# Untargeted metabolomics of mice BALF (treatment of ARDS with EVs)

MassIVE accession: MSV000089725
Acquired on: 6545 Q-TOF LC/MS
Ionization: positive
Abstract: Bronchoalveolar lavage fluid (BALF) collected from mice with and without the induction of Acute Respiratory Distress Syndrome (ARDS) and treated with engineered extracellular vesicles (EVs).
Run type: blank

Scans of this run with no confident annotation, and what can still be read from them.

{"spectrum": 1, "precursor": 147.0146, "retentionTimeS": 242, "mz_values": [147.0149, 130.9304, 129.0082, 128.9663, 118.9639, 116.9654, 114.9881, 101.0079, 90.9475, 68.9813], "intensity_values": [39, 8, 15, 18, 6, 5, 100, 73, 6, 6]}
Likely inorganic or metal-containing ion.

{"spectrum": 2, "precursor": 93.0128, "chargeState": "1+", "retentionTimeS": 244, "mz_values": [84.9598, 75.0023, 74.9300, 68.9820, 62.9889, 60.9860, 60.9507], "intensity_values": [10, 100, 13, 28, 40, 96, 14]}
Mass differences fit H2O to 75.0023, CH4O to 60.9860. Ion CH5N2OS+, likely [M+H]+ of CH4N2OS; structure open.
Candidates for CH4N2OS [M+H]+, with the chance of each: hydroxythiourea, NC(=S)NO, p=0.11; diazenyl-methyl-oxidosulfanium, C[S+]([O-])N=N, p=0.07; hydroxy (1E)-N-aminomethanimidothioate, NN=CSO, p=0.04; hydroxy carbamimidothioate, N=C(N)SO, p=0.03; methoxysulfanyldiazene, COSN=N, p=0.03; something else, p=0.72

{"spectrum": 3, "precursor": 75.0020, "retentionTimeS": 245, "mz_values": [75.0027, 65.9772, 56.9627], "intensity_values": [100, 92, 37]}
Best ion formula, uncertain: CH3N2S+. This ion alone may not settle the call.

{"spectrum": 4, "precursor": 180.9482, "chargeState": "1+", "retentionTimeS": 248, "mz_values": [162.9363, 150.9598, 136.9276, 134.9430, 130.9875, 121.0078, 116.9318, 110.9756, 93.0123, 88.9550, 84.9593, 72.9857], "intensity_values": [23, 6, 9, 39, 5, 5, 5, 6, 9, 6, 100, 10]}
Likely inorganic or metal-containing ion.

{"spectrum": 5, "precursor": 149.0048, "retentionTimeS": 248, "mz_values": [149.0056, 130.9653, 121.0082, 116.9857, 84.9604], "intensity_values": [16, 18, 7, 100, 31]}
Likely inorganic or metal-containing ion.

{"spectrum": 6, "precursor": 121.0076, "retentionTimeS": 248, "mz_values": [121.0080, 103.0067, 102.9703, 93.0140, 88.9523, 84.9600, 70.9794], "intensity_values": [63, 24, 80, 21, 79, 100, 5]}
Likely inorganic or metal-containing ion.

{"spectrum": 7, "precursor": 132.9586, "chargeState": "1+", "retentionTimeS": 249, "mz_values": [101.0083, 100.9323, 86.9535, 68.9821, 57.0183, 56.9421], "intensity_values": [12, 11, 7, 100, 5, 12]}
Likely inorganic or metal-containing ion.

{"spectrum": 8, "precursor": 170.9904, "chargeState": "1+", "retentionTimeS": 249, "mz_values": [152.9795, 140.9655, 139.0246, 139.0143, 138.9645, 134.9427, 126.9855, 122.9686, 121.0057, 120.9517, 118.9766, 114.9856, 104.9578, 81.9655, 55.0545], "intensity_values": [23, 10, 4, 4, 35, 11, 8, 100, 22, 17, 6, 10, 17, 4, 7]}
Likely inorganic or metal-containing ion.

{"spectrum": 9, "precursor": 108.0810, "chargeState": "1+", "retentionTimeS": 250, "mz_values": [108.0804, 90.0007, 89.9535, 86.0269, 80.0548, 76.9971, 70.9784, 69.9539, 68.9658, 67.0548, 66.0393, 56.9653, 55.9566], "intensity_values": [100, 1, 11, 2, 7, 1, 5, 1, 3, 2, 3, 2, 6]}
Best ion formula, uncertain: C7H10N+.

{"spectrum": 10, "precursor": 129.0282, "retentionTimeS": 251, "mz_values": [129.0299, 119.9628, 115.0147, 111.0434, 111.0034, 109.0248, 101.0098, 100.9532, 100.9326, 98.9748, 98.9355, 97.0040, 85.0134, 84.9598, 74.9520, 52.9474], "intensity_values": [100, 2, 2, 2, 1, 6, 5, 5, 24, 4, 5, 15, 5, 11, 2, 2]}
Likely inorganic or metal-containing ion.

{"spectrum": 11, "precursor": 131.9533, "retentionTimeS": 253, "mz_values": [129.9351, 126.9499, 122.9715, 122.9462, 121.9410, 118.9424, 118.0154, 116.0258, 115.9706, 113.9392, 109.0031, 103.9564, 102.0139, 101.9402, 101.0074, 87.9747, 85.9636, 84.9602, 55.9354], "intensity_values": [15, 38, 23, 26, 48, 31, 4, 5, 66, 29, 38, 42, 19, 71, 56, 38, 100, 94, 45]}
Likely inorganic or metal-containing ion. A better scan would help confirm this.

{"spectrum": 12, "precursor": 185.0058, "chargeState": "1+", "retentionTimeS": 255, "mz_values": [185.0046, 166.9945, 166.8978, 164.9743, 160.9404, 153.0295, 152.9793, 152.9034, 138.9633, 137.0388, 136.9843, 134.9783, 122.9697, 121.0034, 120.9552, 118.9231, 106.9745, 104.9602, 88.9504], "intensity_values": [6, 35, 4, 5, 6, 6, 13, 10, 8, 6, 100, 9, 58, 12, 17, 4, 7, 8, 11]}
Likely inorganic or metal-containing ion.

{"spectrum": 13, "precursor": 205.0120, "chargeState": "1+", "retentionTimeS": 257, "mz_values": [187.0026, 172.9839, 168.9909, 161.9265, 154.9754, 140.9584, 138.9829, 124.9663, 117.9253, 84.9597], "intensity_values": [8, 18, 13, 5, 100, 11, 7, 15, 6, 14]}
Likely inorganic or metal-containing ion.

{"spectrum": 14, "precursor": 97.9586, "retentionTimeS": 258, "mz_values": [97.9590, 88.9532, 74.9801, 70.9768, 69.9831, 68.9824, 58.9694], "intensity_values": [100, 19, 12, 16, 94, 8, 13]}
Likely inorganic or metal-containing ion.

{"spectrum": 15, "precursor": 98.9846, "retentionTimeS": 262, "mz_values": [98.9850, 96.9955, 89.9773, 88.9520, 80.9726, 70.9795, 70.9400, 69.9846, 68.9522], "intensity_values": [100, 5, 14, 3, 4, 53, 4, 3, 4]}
Likely inorganic or metal-containing ion. A better scan would help confirm this.

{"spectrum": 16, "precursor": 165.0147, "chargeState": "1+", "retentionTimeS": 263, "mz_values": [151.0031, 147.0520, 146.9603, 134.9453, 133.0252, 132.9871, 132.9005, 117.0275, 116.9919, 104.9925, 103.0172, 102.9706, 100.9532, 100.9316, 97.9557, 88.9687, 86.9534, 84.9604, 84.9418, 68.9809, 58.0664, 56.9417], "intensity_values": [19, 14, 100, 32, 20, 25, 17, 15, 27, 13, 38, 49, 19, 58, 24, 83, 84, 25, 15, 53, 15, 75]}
Mass differences fit CH4O to 132.9871, C2H4O2 to 104.9925.

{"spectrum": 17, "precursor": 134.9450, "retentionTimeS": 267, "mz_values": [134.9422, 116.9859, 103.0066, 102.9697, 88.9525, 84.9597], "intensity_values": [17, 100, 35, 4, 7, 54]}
Likely inorganic or metal-containing ion.

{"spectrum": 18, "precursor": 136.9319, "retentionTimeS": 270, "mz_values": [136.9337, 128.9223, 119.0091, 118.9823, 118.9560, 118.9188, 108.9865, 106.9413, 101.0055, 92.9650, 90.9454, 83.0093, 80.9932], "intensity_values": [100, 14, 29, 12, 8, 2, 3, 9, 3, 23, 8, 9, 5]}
Likely inorganic or metal-containing ion. A better scan would help confirm this.

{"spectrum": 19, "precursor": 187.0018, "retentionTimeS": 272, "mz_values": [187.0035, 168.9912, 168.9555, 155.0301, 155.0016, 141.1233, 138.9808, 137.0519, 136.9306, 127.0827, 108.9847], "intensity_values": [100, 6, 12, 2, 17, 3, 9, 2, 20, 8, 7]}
Likely inorganic or metal-containing ion. A better scan would help confirm this.

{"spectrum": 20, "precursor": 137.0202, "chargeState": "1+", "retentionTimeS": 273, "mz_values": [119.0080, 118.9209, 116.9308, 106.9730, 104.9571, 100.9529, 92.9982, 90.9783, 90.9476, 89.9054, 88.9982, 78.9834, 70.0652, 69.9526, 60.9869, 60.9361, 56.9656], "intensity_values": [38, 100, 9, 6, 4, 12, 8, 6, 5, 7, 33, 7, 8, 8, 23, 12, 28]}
Likely inorganic or metal-containing ion.

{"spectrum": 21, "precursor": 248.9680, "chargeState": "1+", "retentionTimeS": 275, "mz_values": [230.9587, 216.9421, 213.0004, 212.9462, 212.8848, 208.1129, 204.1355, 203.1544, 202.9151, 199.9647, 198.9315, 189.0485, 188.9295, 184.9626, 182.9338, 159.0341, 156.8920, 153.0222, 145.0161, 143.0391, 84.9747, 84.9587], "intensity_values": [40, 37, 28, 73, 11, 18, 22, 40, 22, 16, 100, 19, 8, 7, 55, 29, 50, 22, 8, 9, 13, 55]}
Mass differences fit CH4O to 216.9421, 2 H2O to 212.9462.

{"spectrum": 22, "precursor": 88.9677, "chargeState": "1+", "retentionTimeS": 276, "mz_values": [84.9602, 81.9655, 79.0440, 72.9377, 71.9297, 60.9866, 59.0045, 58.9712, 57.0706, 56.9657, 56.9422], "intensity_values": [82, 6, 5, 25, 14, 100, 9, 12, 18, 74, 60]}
Likely inorganic or metal-containing ion.
